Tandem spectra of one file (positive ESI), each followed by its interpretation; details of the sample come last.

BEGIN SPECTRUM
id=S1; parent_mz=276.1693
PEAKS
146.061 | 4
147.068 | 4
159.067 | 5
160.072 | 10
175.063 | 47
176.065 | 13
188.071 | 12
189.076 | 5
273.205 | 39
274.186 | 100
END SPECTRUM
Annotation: Tentative composition C15H22N3O2+. This spectrum alone may not be enough to confirm it. Some main peaks are unassigned, so the spectrum may be mixed. RT 269 s.

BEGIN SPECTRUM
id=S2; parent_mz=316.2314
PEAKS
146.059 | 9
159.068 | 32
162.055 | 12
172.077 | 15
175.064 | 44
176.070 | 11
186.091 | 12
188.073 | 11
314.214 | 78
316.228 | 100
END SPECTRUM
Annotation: Likely formula C20H29NO2 ([M+H]+, ion C20H30NO2+). RT 306 s.
Peak formulas, by exact mass: m/z 146.059 C9H8NO+ (loss of C11H22O) | m/z 162.055 C9H8NO2+ (loss of C11H22) | m/z 172.077 C11H10NO+ (loss of C9H20O) | m/z 186.091 C12H12NO+ (loss of C8H18O) | m/z 316.228 precursor
Candidates for C20H29NO2 [M+H]+, with the chance of each: 1-hydroxy-2-undecylquinolin-4-one, CCCCCCCCCCCc1cc(=O)c2ccccc2n1O (46%) | 3-hydroxy-2-undecyl-1H-quinolin-4-one, CCCCCCCCCCCc1[nH]c2ccccc2c(=O)c1O (6%) | 2-decyl-1-hydroxy-3-methylquinolin-4-one, CCCCCCCCCCc1c(C)c(=O)c2ccccc2n1O (4%) | none of these (44%)

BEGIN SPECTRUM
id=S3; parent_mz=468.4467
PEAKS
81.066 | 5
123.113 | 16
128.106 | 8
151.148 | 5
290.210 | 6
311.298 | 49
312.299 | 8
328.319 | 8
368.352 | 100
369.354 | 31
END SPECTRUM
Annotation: [M+H]+ of C29H57NO3; a weak lead is CCCCCCCCCCCCCCCCCC(=O)OCCN1C(C)(C)CC(O)CC1(C)C or something close to it. Likely class: Fatty Acyls. A better scan would help confirm this. RT 391 s.
Peak formulas, by exact mass: m/z 128.106 C7H14NO+ | m/z 151.148 C11H19+ | m/z 311.298 C20H39O2+ (loss of C9H19NO) | m/z 328.319 C20H42NO2+ (loss of C9H16O) | m/z 368.352 C23H46NO2+ (loss of C6H12O)
Candidates for C29H57NO3 [M+H]+, with the chance of each: CCCCCCCCCCCCCCCCCC(=O)OCCN1C(C)(C)CC(O)CC1(C)C (66%) | none of these (34%)

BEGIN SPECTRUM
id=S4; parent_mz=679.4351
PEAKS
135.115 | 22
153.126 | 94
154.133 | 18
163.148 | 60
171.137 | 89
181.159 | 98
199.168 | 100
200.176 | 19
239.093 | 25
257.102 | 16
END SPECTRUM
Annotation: [M+H]+ of C34H62O13; a weak lead is CCCCCCCCCC(CC(=O)OC(CCCCCCC)CC(=O)O)OC1OC(C)C(O)C(O)C1OC1OC(C)C(O)C(O)C1O or something close to it. Likely class: Fatty Acyls. RT 325 s.
Peak formulas, by exact mass: m/z 135.115 C10H15+ | m/z 153.126 C10H17O+ | m/z 163.148 C12H19+ | m/z 171.137 C10H19O2+ | m/z 181.159 C12H21O+ | m/z 199.168 C12H23O2+ | m/z 239.093 C12H15O5+ | m/z 257.102 C12H17O6+
Candidates for C34H62O13 [M+H]+, with the chance of each: CCCCCCCCCC(CC(=O)OC(CCCCCCC)CC(=O)O)OC1OC(C)C(O)C(O)C1OC1OC(C)C(O)C(O)C1O (18%) | CCCCCCCCCC(CC(=O)O)OC(=O)CC(CCCCCCC)OC1OC(C)C(O)C(O)C1OC1OC(C)C(O)C(O)C1O (14%) | none of these (68%)

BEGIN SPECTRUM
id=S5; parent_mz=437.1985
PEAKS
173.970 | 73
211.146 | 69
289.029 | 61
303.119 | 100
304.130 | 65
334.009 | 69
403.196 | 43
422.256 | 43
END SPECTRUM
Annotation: Tentative composition C24H30NaO6+. This ion alone may not settle the call. RT 262 s.

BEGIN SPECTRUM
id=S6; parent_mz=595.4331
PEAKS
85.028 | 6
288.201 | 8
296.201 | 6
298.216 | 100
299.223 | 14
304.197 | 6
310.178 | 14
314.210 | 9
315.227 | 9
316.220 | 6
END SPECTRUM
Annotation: Tentative composition C40H55N2O2+. This ion alone may not settle the call. RT 286 s.
Peak formulas, by exact mass: m/z 85.028 C4H5O2+ | m/z 296.201 C20H26NO+ | m/z 298.216 C20H28NO+ | m/z 310.178 C20H24NO2+ | m/z 314.210 C20H28NO2+

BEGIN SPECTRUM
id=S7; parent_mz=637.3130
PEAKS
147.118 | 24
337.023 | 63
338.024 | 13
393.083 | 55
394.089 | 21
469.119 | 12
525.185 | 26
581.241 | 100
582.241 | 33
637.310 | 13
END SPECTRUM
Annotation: Tentative composition C33H51O8P2+. RT 374 s.
Peak formulas, by exact mass: m/z 147.118 C11H15+ | m/z 393.083 C15H23O8P2+ | m/z 469.119 C21H27O8P2+ (loss of C12H24) | m/z 525.185 C25H35O8P2+ (loss of C8H16) | m/z 581.241 C29H43O8P2+ (loss of C4H8) | m/z 637.310 precursor
Candidates for C33H50O8P2 [M+H]+, with the chance of each: CC(C)(C)c1ccc(OP2(=O)OCC3(CO2)COP(=O)(Oc2ccc(C(C)(C)C)cc2C(C)(C)C)OC3)c(C(C)(C)C)c1 (47%) | none of these (53%)

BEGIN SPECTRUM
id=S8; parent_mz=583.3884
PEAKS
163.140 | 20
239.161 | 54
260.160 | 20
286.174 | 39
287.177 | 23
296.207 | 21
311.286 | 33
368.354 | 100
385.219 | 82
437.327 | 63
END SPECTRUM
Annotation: Likely formula C30H56O9 ([M+Na]+, ion C30H56NaO9+). A better scan would help confirm this. RT 381 s.
Candidates for C30H56O9 [M+Na]+, with the chance of each: CCCCCCCCCC(CC(=O)O)OC(=O)CC(CCCCCCCCC)OC1OC(C)C(O)C(O)C1O (40%) | none of these (60%)

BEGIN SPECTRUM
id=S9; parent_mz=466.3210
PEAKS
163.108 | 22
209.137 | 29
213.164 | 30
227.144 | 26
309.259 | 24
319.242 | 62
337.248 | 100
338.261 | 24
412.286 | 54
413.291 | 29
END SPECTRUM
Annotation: Likely glycocholic acid, CC(CCC(=O)NCC(=O)O)C1CCC2C3C(O)CC4CC(O)CCC4(C)C3CC(O)C12C or a close isomer (C26H43NO6, [M+H]+). RT 216 s.
Peak formulas, by exact mass: m/z 209.137 C9H21O5+ | m/z 213.164 C16H21+ | m/z 227.144 C16H19O+ | m/z 309.259 C23H33+ (loss of C3H11NO6) | m/z 319.242 C24H31+ (loss of C2H13NO6) | m/z 412.286 C26H38NO3+ (loss of 3 H2O) | m/z 413.291 C23H41O6+ (loss of C3H3N)

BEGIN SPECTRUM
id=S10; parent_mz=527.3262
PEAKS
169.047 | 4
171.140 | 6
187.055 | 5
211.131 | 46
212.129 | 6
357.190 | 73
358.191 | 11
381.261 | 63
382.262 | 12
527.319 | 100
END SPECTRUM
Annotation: Likely Rha-C10-C10, CCCCCCCC(CC(=O)O)OC(=O)CC(CCCCCCC)OC1OC(C)C(O)C(O)C1O or a close isomer (C26H48O9, [M+Na]+). Likely class: Fatty Acyls. RT 310 s.
Peak formulas, by exact mass: m/z 169.047 C6H10NaO4+ | m/z 381.261 C20H38NaO5+ (loss of C6H10O4) | m/z 527.319 precursor
Candidates for C26H48O9 [M+Na]+, with the chance of each: Rha-C10-C10, CCCCCCCC(CC(=O)O)OC(=O)CC(CCCCCCC)OC1OC(C)C(O)C(O)C1O (78%) | none of these (22%)

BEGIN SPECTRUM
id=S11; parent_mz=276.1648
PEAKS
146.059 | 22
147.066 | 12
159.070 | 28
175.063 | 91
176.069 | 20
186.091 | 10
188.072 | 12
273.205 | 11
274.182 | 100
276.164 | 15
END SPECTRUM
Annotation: Reads as calcium adduct ion (CaC15H26NO+). A better scan would help confirm this. RT 254 s.

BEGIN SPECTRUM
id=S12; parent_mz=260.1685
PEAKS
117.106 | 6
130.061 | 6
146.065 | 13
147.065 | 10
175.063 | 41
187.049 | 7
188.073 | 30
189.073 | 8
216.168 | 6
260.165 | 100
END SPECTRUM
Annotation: Reads as calcium adduct ion (CaC15H26N+). A better scan would help confirm this. RT 323 s.

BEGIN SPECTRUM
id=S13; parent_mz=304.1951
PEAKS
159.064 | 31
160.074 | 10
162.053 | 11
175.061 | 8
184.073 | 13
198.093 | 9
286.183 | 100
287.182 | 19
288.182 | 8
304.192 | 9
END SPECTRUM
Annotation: Tentative composition C18H26NO3+. RT 237 s.
Peak formulas, by exact mass: m/z 160.074 C10H10NO+ (loss of C8H16O2) | m/z 286.183 C18H24NO2+ (loss of H2O) | m/z 304.192 precursor

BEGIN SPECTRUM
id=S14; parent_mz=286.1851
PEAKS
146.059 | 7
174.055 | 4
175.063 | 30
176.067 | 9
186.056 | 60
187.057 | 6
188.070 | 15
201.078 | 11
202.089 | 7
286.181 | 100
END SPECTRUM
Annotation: Reads as calcium adduct ion (CaC15H29NNa+). RT 302 s.

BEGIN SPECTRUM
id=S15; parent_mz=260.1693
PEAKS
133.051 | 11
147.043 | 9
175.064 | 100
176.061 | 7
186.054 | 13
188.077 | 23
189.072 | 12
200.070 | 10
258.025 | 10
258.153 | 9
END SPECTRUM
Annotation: Reads as calcium adduct ion (CaC15H26N+). RT 395 s.

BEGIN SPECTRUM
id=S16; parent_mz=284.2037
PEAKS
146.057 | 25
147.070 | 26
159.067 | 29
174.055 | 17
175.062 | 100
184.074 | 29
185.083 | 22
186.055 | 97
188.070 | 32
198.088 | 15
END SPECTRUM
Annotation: Tentative composition C19H26NO+. A better scan would help confirm this. Some main peaks are unassigned, so the spectrum may be mixed. RT 277 s.

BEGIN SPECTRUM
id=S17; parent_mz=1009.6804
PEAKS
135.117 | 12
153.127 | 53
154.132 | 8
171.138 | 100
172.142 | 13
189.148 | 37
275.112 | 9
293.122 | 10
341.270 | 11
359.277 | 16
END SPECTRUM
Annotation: [2M+H]+ of C26H48O9; a weak lead is Rha-C10-C10, CCCCCCCC(CC(=O)O)OC(=O)CC(CCCCCCC)OC1OC(C)C(O)C(O)C1O or something close to it. This ion alone may not settle the call. RT 319 s.
Peak formulas, by exact mass: m/z 135.117 C10H15+ | m/z 153.127 C10H17O+ | m/z 171.138 C10H19O2+ | m/z 189.148 C10H21O3+ | m/z 275.112 C12H19O7+ | m/z 293.122 C12H21O8+ | m/z 341.270 C20H37O4+

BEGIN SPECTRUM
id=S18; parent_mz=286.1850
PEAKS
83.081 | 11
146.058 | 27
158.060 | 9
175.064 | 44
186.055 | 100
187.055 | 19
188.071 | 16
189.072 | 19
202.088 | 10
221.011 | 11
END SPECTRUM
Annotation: Reads as calcium adduct ion (CaC15H29NNa+). A better scan would help confirm this. RT 346 s.

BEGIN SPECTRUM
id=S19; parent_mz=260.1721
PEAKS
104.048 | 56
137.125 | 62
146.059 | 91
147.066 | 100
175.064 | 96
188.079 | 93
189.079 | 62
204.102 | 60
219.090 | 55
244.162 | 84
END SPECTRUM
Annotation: Reads as calcium adduct ion (CaC15H26N+). A better scan would help confirm this. RT 346 s.

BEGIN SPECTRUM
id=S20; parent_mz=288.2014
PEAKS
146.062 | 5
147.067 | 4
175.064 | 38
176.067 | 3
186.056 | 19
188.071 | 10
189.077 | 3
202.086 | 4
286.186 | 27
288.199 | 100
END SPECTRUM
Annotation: Reads as magnesium adduct ion (MgC14H29N2ONa+). RT 283 s.

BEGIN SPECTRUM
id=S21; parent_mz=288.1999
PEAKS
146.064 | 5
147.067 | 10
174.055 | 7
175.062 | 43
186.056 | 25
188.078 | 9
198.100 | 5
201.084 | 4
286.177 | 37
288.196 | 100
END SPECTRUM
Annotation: Tentative composition C18H26NO2+. A better scan would help confirm this. RT 368 s.

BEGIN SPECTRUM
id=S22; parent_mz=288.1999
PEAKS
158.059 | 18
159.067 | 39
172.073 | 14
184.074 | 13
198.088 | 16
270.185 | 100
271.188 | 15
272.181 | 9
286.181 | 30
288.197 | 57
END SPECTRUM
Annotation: Tentative composition C18H26NO2+. A better scan would help confirm this. RT 227 s.
Peak formulas, by exact mass: m/z 158.059 C10H8NO+ (loss of C8H18O) | m/z 270.185 C18H24NO+ (loss of H2O) | m/z 288.197 precursor

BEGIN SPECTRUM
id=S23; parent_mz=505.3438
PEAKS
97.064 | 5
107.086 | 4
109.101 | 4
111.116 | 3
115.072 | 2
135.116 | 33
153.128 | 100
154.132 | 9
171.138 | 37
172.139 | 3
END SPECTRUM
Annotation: Likely Rha-C10-C10, CCCCCCCC(CC(=O)O)OC(=O)CC(CCCCCCC)OC1OC(C)C(O)C(O)C1O or a close isomer (C26H48O9, [M+H]+). Likely class: Fatty Acyls. RT 319 s.
Peak formulas, by exact mass: m/z 97.064 C6H9O+ | m/z 107.086 C8H11+ | m/z 135.116 C10H15+ | m/z 153.128 C10H17O+ | m/z 171.138 C10H19O2+
Candidates for C26H48O9 [M+H]+, with the chance of each: Rha-C10-C10, CCCCCCCC(CC(=O)O)OC(=O)CC(CCCCCCC)OC1OC(C)C(O)C(O)C1O (80%) | none of these (20%)

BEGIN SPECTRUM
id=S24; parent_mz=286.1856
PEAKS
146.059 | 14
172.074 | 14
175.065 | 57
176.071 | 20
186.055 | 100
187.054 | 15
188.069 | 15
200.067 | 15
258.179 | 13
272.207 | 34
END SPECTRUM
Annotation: Reads as calcium adduct ion (CaC17H28N+). A better scan would help confirm this. RT 379 s.

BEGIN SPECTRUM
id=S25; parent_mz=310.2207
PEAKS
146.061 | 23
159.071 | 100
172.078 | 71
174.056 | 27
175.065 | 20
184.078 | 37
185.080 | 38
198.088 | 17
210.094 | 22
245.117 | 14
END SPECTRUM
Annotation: Tentative composition C21H28NO+. A better scan would help confirm this. Some main peaks are unassigned, so the spectrum may be mixed. RT 302 s.

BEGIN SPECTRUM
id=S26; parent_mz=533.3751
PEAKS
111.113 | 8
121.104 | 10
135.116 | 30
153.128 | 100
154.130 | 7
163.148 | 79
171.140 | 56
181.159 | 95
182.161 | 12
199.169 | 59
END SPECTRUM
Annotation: [M+H]+ of C28H52O9; a weak lead is CCCCCCCCCC(CC(=O)OC(CCCCCCC)CC(=O)O)OC1OC(C)C(O)C(O)C1O or something close to it. Likely class: Fatty Acyls. RT 350 s.
Peak formulas, by exact mass: m/z 135.116 C10H15+ | m/z 153.128 C10H17O+ | m/z 163.148 C12H19+ | m/z 181.159 C12H21O+ | m/z 199.169 C12H23O2+
Candidates for C28H52O9 [M+H]+, with the chance of each: CCCCCCCCCC(CC(=O)OC(CCCCCCC)CC(=O)O)OC1OC(C)C(O)C(O)C1O (26%) | CCCCCCCCCC(CC(=O)O)OC(=O)CC(CCCCCCC)OC1OC(C)C(O)C(O)C1O (18%) | none of these (56%)

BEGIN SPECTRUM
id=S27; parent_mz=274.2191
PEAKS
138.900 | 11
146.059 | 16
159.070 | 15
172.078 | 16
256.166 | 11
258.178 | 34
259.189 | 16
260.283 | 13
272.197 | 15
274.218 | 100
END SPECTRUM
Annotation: Composition C18H28NO+; not identified further. A better scan would help confirm this. Some main peaks are unassigned, so the spectrum may be mixed. RT 365 s.

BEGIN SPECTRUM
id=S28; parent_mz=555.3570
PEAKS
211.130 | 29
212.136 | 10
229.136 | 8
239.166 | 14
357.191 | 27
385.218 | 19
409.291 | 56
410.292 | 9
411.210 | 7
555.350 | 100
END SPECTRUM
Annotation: [M+Na]+ of C28H52O9; a weak lead is CCCCCCCCCC(CC(=O)O)OC(=O)CC(CCCCCCC)OC1OC(C)C(O)C(O)C1O or something close to it. RT 343 s.
Peak formulas, by exact mass: m/z 211.130 C10H20NaO3+ | m/z 239.166 C14H23O3+ | m/z 409.291 C22H42NaO5+ (loss of C6H10O4) | m/z 555.350 precursor
Candidates for C28H52O9 [M+Na]+, with the chance of each: CCCCCCCCCC(CC(=O)O)OC(=O)CC(CCCCCCC)OC1OC(C)C(O)C(O)C1O (41%) | CCCCCCCCCC(CC(=O)OC(CCCCCCC)CC(=O)O)OC1OC(C)C(O)C(O)C1O (14%) | none of these (45%)

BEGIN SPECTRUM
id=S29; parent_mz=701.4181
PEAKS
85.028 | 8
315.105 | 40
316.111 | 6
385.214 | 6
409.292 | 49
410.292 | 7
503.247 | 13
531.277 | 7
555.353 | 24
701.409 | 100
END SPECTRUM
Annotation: Likely formula C34H62O13 ([M+Na]+, ion C34H62NaO13+). Likely class: Fatty Acyls. RT 325 s.
Candidates for C34H62O13 [M+Na]+, with the chance of each: CCCCCCCCCC(CC(=O)O)OC(=O)CC(CCCCCCC)OC1OC(C)C(O)C(O)C1OC1OC(C)C(O)C(O)C1O (30%) | none of these (70%)

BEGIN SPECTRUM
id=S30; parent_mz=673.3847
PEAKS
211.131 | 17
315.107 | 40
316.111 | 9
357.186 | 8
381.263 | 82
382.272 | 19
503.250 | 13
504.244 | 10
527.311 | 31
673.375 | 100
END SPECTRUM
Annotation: [M+Na]+ of C32H58O13; a weak lead is Rha-Rha-C10-C10, CCCCCCCC(CC(=O)O)OC(=O)CC(CCCCCCC)OC1OC(C)C(O)C(O)C1OC1OC(C)C(O)C(O)C1O or something close to it. Likely class: Fatty Acyls. RT 296 s.
Peak formulas, by exact mass: m/z 527.311 C24H47O12+ (loss of C8H11NaO) | m/z 673.375 precursor
Candidates for C32H58O13 [M+Na]+, with the chance of each: Rha-Rha-C10-C10, CCCCCCCC(CC(=O)O)OC(=O)CC(CCCCCCC)OC1OC(C)C(O)C(O)C1OC1OC(C)C(O)C(O)C1O (64%) | CCCCCCCC(CC(=O)O)OC(=O)CC(CCCCCCC)OC1OC(C)C(O)C(OC2OC(C)C(O)C(O)C2O)C1O (6%) | CCCCCCCC(CC(=O)O)OC(=O)CC(CCCCCCC)OC1(OC2OC(C)C(O)C(O)C2O)COC(C)C(O)C1O (5%) | CCCCCC(C)C(CC(=O)O)OC(=O)CC(OC1OC(C)C(O)C(O)C1OC1OC(C)C(O)C(O)C1O)C(C)CCCCC (4%) | none of these (21%)

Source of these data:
Organism: Pseudomonas aeruginosa
Mass spectrometer: microTOF LC
Preparation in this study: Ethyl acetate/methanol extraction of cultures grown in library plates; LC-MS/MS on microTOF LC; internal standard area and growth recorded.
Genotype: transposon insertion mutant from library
Extract: ethyl acetate/methanol
Strain: PA14
Project: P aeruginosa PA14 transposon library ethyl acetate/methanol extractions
